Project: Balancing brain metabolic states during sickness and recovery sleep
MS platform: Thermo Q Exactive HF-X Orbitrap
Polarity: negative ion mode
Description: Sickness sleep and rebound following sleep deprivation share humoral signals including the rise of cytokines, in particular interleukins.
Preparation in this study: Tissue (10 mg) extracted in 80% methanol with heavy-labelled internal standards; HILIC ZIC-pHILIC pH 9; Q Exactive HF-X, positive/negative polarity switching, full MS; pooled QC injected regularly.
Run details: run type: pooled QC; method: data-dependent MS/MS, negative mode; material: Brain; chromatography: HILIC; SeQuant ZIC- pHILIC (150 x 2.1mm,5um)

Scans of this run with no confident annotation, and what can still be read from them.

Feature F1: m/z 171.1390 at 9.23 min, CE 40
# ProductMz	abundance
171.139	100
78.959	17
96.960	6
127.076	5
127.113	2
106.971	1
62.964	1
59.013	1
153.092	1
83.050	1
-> C10H19O2-; most likely C10H20O2 as [M-H]-. No structure assigned.

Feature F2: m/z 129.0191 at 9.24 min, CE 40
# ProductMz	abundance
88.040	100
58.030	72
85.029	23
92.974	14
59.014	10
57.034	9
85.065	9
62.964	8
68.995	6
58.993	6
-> The ion is C5H5O4-. The spectrum may be mixed.

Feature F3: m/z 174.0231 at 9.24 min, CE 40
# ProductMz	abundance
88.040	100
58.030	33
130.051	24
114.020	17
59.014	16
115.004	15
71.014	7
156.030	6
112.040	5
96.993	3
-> Small ions: 114.020 C4H4NO3-, 88.040 C3H6NO2-, 71.014 C3H3O2-, 59.014 C2H3O2-, 58.030 C2H4NO-. The spectrum may be mixed.

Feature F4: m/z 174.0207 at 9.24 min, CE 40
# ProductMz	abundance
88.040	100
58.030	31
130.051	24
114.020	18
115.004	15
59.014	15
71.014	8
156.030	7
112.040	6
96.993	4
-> Small ions: 112.040 C5H6NO2-. The spectrum may be mixed.

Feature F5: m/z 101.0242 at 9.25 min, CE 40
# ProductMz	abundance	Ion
101.024	100	precursor
57.034	81	C3H5O- (CO2 lost)
55.006	25
-> The ion is C4H5O3-. A better scan would help confirm this. The spectrum may be mixed.

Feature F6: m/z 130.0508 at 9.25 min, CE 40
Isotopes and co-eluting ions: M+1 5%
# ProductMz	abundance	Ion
88.040	100	C3H6NO2- (C2H2O lost)
115.004	23
89.044	21
58.030	15	C2H4NO- (C3H4O2 lost)
71.014	13	C3H3O2- (C2H5NO lost)
59.033	10
114.020	7	C4H4NO3- (CH4 lost)
87.045	4
-> The ion is C5H8NO3-. Class: Carboxylic acids and derivatives. A better scan would help confirm this.

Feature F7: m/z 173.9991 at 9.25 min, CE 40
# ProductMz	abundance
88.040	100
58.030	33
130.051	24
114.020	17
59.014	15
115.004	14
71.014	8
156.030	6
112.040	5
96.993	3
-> Small ions: 115.004 C4H3O4-, 114.020 C4H4NO3-, 71.014 C3H3O2-, 59.014 C2H3O2-, 58.030 C2H4NO-. The spectrum may be mixed.

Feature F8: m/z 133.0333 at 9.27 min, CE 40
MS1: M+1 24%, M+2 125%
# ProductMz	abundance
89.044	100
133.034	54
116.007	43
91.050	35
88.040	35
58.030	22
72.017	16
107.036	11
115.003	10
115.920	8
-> The ion is C4H6NO4-. The selected precursor is its M+1 isotope peak.

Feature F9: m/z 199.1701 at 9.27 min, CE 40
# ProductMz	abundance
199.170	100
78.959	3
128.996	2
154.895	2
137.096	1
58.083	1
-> C12H23O2-; most likely C12H24O2 as [M-H]-. No structure assigned.

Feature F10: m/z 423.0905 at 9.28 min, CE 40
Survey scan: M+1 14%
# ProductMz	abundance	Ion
80.975	100	H2O3P-
78.959	18	O3P-
-> Ion formula probably C12H24O14P-.

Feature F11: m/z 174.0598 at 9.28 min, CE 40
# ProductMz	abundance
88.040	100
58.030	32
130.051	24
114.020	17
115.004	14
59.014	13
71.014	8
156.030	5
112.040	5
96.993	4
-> Small ions: 112.040 C5H6NO2-, 88.040 C3H6NO2-, 71.014 C3H3O2-, 59.014 C2H3O2-, 58.030 C2H4NO-. Ranked ion formulas (unconfirmed): C7H12NO2S- 0.34. The spectrum may be mixed.

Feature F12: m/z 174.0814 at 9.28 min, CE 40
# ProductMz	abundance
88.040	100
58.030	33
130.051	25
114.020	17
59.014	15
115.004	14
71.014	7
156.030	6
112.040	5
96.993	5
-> Unassigned. The spectrum may be mixed.

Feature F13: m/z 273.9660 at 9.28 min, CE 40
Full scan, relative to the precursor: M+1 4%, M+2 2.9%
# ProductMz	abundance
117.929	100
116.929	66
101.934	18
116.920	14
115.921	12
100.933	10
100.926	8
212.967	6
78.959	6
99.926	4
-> Reads as inorganic or metal-containing ion.

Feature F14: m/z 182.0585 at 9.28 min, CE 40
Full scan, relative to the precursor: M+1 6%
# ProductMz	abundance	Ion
78.959	100	O3P-
118.926	14
80.963	10
-> C5H13NO4P-; most likely C5H14NO4P as [M-H]-. No structure assigned. Class: Organic phosphoric acids and derivatives.

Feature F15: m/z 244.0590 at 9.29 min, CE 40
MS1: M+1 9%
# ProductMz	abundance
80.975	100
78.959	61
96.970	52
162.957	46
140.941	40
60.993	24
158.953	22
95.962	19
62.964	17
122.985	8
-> Ranked ion formulas (unconfirmed): C6H15NO7P- 0.90. Under C6H15NO7P-: main product ions: 122.985 C2H4O4P-, 96.970 H2O4P-, 80.975 H2O3P-, 78.959 O3P-, 60.993 CHO3-.

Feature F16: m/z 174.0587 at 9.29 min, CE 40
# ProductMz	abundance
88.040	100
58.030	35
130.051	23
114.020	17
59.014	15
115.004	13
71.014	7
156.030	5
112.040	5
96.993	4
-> Small ions: 112.040 C5H6NO2-, 88.040 C3H6NO2-, 71.014 C3H3O2-, 59.014 C2H3O2-, 58.030 C2H4NO-. The spectrum may be mixed.

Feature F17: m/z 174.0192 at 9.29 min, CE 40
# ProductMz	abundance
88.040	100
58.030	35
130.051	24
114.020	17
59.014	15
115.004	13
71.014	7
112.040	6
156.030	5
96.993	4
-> Small ions: 112.040 C5H6NO2-, 71.014 C3H3O2-. The spectrum may be mixed.

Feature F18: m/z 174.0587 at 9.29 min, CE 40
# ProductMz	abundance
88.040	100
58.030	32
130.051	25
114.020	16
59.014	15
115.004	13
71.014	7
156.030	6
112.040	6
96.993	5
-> Small ions: 112.040 C5H6NO2-, 88.040 C3H6NO2-, 71.014 C3H3O2-, 59.014 C2H3O2-, 58.030 C2H4NO-. The spectrum may be mixed.

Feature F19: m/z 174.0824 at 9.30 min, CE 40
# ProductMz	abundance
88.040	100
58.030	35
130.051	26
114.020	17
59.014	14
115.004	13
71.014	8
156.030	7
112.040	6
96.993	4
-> Unassigned. The spectrum may be mixed.

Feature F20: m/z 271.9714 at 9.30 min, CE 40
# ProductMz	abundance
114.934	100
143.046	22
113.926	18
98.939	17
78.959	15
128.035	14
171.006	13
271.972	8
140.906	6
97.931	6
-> Not annotated.

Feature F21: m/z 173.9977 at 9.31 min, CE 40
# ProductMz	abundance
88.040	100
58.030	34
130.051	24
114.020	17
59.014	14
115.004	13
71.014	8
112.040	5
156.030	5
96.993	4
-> Small ions: 115.004 C4H3O4-, 114.020 C4H4NO3-, 71.014 C3H3O2-, 59.014 C2H3O2-, 58.030 C2H4NO-. The spectrum may be mixed.

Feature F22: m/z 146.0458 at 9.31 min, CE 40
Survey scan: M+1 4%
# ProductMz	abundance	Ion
102.056	100	C4H8NO2- (CO2 lost)
128.035	43	C5H6NO3- (H2O lost)
146.046	32	precursor
-> [M-H]- of C5H9NO4; a weak lead is glutamic acid, NC(CCC(=O)O)C(=O)O or something close to it.
Possible structures for C5H9NO4 [M-H]- (probability): 43% glutamic acid, NC(CCC(=O)O)C(=O)O; 13% threo-beta-Methylaspartic acid, CC(C(=O)O)C(N)C(=O)O; 44% other

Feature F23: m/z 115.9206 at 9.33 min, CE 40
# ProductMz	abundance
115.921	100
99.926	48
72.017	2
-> Reads as inorganic or metal-containing ion.

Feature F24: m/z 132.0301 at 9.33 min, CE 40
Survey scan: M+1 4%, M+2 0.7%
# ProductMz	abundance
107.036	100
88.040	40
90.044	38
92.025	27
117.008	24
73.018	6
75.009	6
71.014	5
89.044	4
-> C4H6NO4-; most likely C4H7NO4 as [M-H]-. No structure assigned. Some main peaks are unassigned, so the spectrum may be mixed.

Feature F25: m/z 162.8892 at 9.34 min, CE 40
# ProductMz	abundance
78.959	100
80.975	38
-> Reads as inorganic or metal-containing ion. The spectrum may be mixed.

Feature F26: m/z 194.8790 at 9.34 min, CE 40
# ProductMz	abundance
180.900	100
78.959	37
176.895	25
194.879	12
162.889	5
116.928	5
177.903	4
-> Reads as inorganic or metal-containing ion.

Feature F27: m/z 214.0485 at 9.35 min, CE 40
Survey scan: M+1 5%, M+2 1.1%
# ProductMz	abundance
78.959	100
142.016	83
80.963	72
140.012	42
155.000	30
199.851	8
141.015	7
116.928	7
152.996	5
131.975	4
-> The ion is C5H13NO6P-. A better scan would help confirm this.

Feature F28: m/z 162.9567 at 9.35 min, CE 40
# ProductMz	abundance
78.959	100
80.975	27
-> Reads as inorganic or metal-containing ion.

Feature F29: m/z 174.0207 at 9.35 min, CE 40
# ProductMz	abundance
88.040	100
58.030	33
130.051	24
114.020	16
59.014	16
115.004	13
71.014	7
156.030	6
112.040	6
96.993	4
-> Small ions: 112.040 C5H6NO2-. The spectrum may be mixed.

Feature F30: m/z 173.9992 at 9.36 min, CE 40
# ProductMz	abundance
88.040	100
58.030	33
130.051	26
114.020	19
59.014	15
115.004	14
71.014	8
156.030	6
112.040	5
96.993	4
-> Small ions: 115.004 C4H3O4-, 114.020 C4H4NO3-, 71.014 C3H3O2-, 59.014 C2H3O2-, 58.030 C2H4NO-. The spectrum may be mixed.
